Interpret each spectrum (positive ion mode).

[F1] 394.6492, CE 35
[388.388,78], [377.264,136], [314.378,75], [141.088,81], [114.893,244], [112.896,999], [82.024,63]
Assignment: Reads as inorganic or metal-containing ion. A better scan would help confirm this. RT = 1324 s

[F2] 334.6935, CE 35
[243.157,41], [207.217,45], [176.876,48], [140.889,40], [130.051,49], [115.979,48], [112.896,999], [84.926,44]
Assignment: Reads as inorganic or metal-containing ion. RT = 1322 s

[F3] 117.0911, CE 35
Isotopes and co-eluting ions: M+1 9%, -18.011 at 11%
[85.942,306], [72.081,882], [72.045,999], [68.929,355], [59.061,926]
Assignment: C6H13O2+; most likely C6H12O2 as [M+H]+. No structure assigned. Much of the strong signal is not assigned to this ion. RT = 1322 s

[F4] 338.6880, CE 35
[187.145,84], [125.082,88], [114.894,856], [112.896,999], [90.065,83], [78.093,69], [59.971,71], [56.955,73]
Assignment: Reads as inorganic or metal-containing ion. RT = 1322 s

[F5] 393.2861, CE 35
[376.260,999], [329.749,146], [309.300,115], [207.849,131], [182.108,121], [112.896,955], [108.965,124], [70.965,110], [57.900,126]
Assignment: Ion formula probably C21H37N4O3+. A better scan would help confirm this. Much of the strong signal is not assigned to this ion. The spectrum may be mixed. RT = 1323 s

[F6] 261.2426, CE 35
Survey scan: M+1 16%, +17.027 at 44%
[112.896,999], [103.076,328] C5H11O2+, [85.102,218] C6H13+, [71.086,227] C5H11+, [59.050,979] C3H7O+, [57.070,353] C4H9+
Assignment: C15H33O3+; most likely C15H32O3 as [M+H]+. No structure assigned. Class: Organooxygen compounds. RT = 1325 s.
Ranked candidates for C15H32O3 [M+H]+: 1-[2-(2-methoxyethoxy)ethoxy]decane, CCCCCCCCCCOCCOCCOC 45%; not listed 55%

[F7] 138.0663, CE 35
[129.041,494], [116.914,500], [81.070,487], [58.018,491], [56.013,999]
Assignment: C6H8N3O+; most likely C6H7N3O as [M+H]+. No structure assigned. RT = 1322 s

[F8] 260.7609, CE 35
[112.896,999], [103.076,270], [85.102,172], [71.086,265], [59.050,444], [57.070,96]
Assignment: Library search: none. No confident formula. The spectrum may be mixed. RT = 1321 s

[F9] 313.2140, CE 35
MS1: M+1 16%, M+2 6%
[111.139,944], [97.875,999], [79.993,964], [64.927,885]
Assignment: The ion is C16H34KO3+. Another ion of the same compound would help confirm this. Much of the strong signal is not assigned to this ion. RT = 1324 s

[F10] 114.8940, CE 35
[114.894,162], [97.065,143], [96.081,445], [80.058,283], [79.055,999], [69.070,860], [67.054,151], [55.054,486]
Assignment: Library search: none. No confident formula. RT = 1323 s

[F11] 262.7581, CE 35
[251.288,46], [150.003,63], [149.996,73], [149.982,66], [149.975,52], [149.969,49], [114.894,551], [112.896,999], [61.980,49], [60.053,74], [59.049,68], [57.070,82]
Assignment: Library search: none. No confident formula. The spectrum may be mixed. RT = 1321 s

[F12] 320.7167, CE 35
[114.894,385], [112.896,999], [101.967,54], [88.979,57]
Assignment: Reads as inorganic or metal-containing ion. RT = 1322 s

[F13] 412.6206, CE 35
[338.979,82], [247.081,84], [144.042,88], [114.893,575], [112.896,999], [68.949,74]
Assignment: Reads as inorganic or metal-containing ion. A better scan would help confirm this. RT = 1323 s

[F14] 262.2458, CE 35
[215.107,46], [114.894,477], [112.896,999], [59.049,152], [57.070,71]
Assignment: The ion is C15H33O3+. The selected precursor is its M+1 isotope peak. The spectrum may be mixed. RT = 1322 s

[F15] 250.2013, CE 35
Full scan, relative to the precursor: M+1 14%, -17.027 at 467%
[243.037,58], [223.876,51], [203.817,50], [171.071,55], [159.070,57], [157.123,69] C9H17O2+, [102.135,60], [99.081,79] C6H11O+, [92.016,60], [59.050,347] C3H7O+, [57.034,999] C3H5O+
Assignment: Ion formula probably C12H28NO4+. RT = 1322 s.
Ranked candidates for C12H24O4 [M+NH4]+: C=CCOCC(C)OCC(C)OCC(C)O 31%; 2-[2-(2-prop-2-enoxypropoxy)propoxy]propan-1-ol, C=CCOC(C)COC(C)COC(C)CO 5%; not listed 64%

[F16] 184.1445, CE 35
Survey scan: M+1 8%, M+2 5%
[125.108,999] C7H13N2+, [107.126,129], [96.081,555] C6H10N+, [90.928,113], [86.936,109], [84.081,633] C5H10N+, [61.976,104]
Assignment: Ion formula probably C9H18N3O+. RT = 1324 s

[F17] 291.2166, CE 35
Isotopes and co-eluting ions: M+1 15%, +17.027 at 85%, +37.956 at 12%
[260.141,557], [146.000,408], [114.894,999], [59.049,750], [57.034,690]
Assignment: Ion formula probably C15H31O5+. A better scan would help confirm this. RT = 1324 s

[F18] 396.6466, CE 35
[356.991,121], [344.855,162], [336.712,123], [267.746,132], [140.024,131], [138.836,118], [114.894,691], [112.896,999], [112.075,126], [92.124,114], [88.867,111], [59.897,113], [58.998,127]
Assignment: Reads as inorganic or metal-containing ion. RT = 1324 s

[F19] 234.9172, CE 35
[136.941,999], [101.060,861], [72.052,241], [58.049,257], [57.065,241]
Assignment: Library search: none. No confident formula. Precursor loses H3PO4 to 136.941. The spectrum may be mixed. RT = 1323 s

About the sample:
Species: Vibrio cholerae
MS platform: Thermo Fusion Orbitrap
Study design: Vibrio cholerae wild type and mutants lacking (p)ppGpp synthesis/hydrolysis genes and/or dksA were profiled by untargeted metabolomics to understand increased beta-lactam sensitivity. Mutant metabolomes are compared with the wild type N16961 to find changes in cell wall and membrane metabolites.
This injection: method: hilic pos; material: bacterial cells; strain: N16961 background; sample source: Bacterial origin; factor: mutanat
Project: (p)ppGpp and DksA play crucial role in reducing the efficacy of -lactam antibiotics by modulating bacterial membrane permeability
